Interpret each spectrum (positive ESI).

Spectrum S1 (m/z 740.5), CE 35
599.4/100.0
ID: Ion formula probably C41H75NO8P+. This scan alone may not settle the call. Estimated probability 0.70. tR 46.3 min.

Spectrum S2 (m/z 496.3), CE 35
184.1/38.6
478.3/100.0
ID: Ion formula probably C24H51NO7P+. Class: Glycerophospholipids. This scan alone may not settle the call. Estimated probability 0.85. tR 43.0 min.

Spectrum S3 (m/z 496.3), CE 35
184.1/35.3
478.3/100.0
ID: Ion formula probably C24H51NO7P+. This scan alone may not settle the call. tR 43.0 min.

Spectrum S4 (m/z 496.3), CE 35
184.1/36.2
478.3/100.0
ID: Ion formula probably C24H51NO7P+. Class: Glycerophospholipids. This scan alone may not settle the call. Estimated probability 0.85. tR 43.1 min.

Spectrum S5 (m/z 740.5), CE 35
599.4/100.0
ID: Ion formula probably C41H75NO8P+. This scan alone may not settle the call. Estimated probability 0.70. tR 48.8 min.

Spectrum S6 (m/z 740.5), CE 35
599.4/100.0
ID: Ion formula probably C39H76NNaO8P+. This ion alone may not settle the call. tR 46.9 min.

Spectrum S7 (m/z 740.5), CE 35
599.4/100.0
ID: Ion formula probably C39H76NNaO8P+. This ion alone may not settle the call. Estimated probability 0.67. tR 47.0 min.

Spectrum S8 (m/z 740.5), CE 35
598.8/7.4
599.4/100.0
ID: Ion formula probably C41H75NO8P+. This scan alone may not settle the call. tR 48.7 min.

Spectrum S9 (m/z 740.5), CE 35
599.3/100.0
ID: Ion formula probably C41H75NO8P+. This scan alone may not settle the call. tR 48.8 min.

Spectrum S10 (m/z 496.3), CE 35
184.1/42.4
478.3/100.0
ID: Ion formula probably C24H51NO7P+. This scan alone may not settle the call. tR 43.0 min.

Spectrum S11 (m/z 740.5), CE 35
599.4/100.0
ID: Ion formula probably C39H76NNaO8P+. This ion alone may not settle the call. Estimated probability 0.69. tR 47.0 min.

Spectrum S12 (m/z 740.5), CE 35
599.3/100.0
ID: Ion formula probably C41H75NO8P+. This scan alone may not settle the call. tR 48.9 min.

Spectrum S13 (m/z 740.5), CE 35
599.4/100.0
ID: Ion formula probably C39H76NNaO8P+. This ion alone may not settle the call. tR 47.1 min.

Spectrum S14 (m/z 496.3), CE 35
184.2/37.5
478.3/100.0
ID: Ion formula probably C24H51NO7P+. This scan alone may not settle the call. tR 43.2 min.

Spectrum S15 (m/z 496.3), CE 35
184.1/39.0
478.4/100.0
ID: Ion formula probably C24H51NO7P+. tR 43.0 min.

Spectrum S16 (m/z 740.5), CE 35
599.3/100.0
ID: Ion formula probably C41H75NO8P+. This scan alone may not settle the call. tR 48.9 min.

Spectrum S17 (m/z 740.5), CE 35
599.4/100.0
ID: Ion formula probably C41H75NO8P+. This scan alone may not settle the call. Estimated probability 0.70. tR 46.6 min.

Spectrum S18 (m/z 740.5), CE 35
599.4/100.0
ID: Ion formula probably C39H76NNaO8P+. This ion alone may not settle the call. Estimated probability 0.64. tR 47.2 min.

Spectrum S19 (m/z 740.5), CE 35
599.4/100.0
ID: Ion formula probably C39H76NNaO8P+. This ion alone may not settle the call. Estimated probability 0.66. tR 47.1 min.

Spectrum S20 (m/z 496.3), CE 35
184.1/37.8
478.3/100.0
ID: Ion formula probably C24H51NO7P+. Class: Glycerophospholipids. This scan alone may not settle the call. Estimated probability 0.85. tR 43.1 min.

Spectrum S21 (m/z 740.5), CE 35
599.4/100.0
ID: Ion formula probably C41H75NO8P+. This scan alone may not settle the call. Estimated probability 0.70. tR 48.9 min.

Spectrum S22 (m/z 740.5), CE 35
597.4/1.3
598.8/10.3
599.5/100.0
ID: Ion formula probably C41H75NO8P+. This scan alone may not settle the call. Estimated probability 0.70. tR 48.9 min.

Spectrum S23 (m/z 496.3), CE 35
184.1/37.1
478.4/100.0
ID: Ion formula C24H51NO7P+; adduct and structure open. This scan alone may not settle the call. tR 43.1 min.

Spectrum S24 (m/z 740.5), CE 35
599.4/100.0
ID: Ion formula probably C41H75NO8P+. This scan alone may not settle the call. Estimated probability 0.70. tR 48.8 min.

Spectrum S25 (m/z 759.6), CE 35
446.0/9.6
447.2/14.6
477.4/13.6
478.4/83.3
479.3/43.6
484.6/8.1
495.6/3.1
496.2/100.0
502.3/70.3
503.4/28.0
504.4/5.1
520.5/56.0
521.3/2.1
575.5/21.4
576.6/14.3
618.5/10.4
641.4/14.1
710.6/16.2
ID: Ion formula probably C42H81NO8P+. The selected precursor is its M+1 isotope peak. tR 45.6 min.

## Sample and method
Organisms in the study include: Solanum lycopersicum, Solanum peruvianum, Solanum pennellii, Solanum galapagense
Instrument: LTQ-FT (Thermo Fisher Scientific)
Sample metadata: cultivar: Micro-Tom; tissue: fruit; organism: Solanum lycopersicum
Dataset: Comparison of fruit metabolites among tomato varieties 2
